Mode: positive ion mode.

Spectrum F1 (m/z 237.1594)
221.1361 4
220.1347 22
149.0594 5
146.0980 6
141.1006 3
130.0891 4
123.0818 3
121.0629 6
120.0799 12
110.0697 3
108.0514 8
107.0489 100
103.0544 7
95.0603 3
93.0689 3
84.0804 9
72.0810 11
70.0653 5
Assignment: [M+H]+ of C13H20N2O2, probably N-(4-aminobutyl)-3-(4-hydroxyphenyl)propanimidic acid, NCCCCNC(=O)CCc1ccc(O)cc1. RT = 61 s.
Ranked candidates for C13H20N2O2 [M+H]+: N-(4-aminobutyl)-3-(4-hydroxyphenyl)propanimidic acid, NCCCCNC(=O)CCc1ccc(O)cc1 0.71 | something else 0.29
Peaks: 149.0594 = C9H9O2+ (piece *C(=O)CCc1ccc(O)cc1) | 120.0799 = C8H10N+ | 107.0489 = C7H7O+ hydroxybenzyl | 103.0544 = C8H7+ | 84.0804 = C5H10N+ | 72.0810 = C4H10N+ (piece *CCCCN) | 70.0653 = C4H8N+

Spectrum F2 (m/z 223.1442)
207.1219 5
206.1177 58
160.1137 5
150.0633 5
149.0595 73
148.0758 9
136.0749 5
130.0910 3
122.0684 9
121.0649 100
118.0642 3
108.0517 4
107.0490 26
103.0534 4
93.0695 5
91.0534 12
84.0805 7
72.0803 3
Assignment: Tentative composition C12H19N2O2+. A better scan would help confirm this. RT = 66 s.
Peaks: 149.0595 = C9H9O2+ (loss of C3H10N2) | 148.0758 = C9H10NO+ (loss of C3H9NO) | 136.0749 = C8H10NO+ (loss of C4H9NO) | 121.0649 = C8H9O+ | 107.0490 = C7H7O+ | 93.0695 = C7H9+ | 91.0534 = C7H7+ | 84.0805 = C5H10N+

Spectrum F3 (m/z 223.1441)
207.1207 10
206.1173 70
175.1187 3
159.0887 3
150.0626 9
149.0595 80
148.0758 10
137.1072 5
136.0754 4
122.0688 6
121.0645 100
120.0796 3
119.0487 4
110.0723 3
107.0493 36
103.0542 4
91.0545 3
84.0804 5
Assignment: Tentative composition C12H19N2O2+. The call may need more than this one scan. RT = 67 s.
Peaks: 206.1173 = C12H16NO2+ (loss of NH3) | 149.0595 = C9H9O2+ (loss of C3H10N2) | 148.0758 = C9H10NO+ (loss of C3H9NO) | 137.1072 = C8H13N2+ (loss of C4H6O2) | 136.0754 = C8H10NO+ (loss of C4H9NO) | 121.0645 = C8H9O+ | 107.0493 = C7H7O+ | 84.0804 = C5H10N+

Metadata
Organism or sample type: Mus musculus
Mass spectrometer: maXis
Preparation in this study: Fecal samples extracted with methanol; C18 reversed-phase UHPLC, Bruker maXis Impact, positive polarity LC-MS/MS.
Extract: methanol
Method: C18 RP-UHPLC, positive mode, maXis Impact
Material: feces
Data set: SEED Mouse Fecal
Keywords: mouse, fecal, SEED
Accession: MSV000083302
